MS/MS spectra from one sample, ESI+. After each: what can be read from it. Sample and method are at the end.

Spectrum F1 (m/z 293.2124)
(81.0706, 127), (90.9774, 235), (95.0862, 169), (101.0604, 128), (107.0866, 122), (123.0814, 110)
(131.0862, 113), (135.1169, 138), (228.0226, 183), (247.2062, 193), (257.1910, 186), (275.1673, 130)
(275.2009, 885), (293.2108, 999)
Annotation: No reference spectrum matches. No formula scored well. Mass differences fit 2 H2O to 257.1910. Small ions: 131.0862 C10H11+, 123.0814 C8H11O+, 107.0866 C8H11+, 101.0604 C5H9O2+, 95.0862 C7H11+, 81.0706 C6H9+. It comes off at 0.7 min. Energy setting: 25.

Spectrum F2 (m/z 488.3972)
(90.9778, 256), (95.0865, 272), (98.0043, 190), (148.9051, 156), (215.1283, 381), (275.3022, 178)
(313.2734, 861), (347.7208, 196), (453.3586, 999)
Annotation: The ion is C27H54NO6+. A better scan would help confirm this. It comes off at 0.7 min. Energy setting: 25.

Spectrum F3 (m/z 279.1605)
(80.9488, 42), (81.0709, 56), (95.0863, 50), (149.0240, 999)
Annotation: Likely formula C16H22O4 ([M+H]+, ion C16H23O4+). Likely class: Benzene and substituted derivatives. Estimated probability 0.97. It comes off at 0.7 min. Energy setting: 25.
Fragment ions: 149.0240: C8H5O3+ (C8H18O lost); 95.0863: C7H11+ (C9H12O4 lost); 81.0709: C6H9+ (C10H14O4 lost)
Structure candidates for C16H22O4 [M+H]+, most likely first: 30% Dibutyl phthalate, CCCCOC(=O)c1ccccc1C(=O)OCCCC; 7% Diisobutyl phthalate, CC(C)COC(=O)c1ccccc1C(=O)OCC(C)C; 5% MEHP, CCCCC(CC)COC(=O)c1ccccc1C(=O)O; 58% other

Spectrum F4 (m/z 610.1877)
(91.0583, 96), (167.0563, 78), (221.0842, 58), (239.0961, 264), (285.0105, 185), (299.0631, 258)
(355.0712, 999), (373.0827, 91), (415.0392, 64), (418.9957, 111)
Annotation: Reads as siloxane background ion. Estimated probability 0.95. It comes off at 0.7 min. Energy setting: 25.

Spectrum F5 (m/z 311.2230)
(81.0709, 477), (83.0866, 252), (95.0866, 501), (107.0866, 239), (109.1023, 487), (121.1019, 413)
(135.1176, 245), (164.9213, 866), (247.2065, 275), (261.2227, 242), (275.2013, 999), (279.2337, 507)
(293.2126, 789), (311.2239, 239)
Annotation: The ion is C18H31O4+. Estimated probability 0.97. It comes off at 0.7 min. Energy setting: 25.
Fragment ions: 311.2239: C18H31O4+ precursor; 293.2126: C18H29O3+ (H2O lost); 135.1176: C10H15+ (C8H16O4 lost); 121.1019: C9H13+ (C9H18O4 lost); 109.1023: C8H13+; 107.0866: C8H11+; 95.0866: C7H11+; 83.0866: C6H11+; 81.0709: C6H9+

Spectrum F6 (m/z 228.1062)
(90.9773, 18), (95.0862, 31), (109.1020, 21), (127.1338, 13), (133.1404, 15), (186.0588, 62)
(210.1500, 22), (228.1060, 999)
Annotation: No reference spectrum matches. No formula scored well. Mass differences fit C3H6 to 186.0588. Small ions: 109.1020 C8H13+, 95.0862 C7H11+. The spectrum may be mixed. It comes off at 0.7 min. Energy setting: 25.

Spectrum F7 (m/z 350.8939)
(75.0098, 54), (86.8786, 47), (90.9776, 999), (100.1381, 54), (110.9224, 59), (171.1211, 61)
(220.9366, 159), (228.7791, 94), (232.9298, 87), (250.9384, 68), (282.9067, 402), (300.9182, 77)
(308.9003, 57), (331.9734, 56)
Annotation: Reads as inorganic or metal-containing ion. Estimated probability 0.80. It comes off at 0.8 min. Energy setting: 25.

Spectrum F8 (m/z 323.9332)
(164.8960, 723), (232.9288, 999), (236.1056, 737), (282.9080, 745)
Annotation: Reads as inorganic or metal-containing ion. Estimated probability 0.65. It comes off at 0.8 min. Energy setting: 25.

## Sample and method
Organism or sample type: Mus musculus
Mass spectrometer: Thermo Q Exactive Plus Orbitrap
This injection: method: positive mode, reversed phase C18; time: 16 weeks; material: liver; treatment: normal diet; genotype: wild type; chromatography: Reversed phase; ACQUITY UPLC CSH C18 (100 x 2.1mm,1.7um)
Study: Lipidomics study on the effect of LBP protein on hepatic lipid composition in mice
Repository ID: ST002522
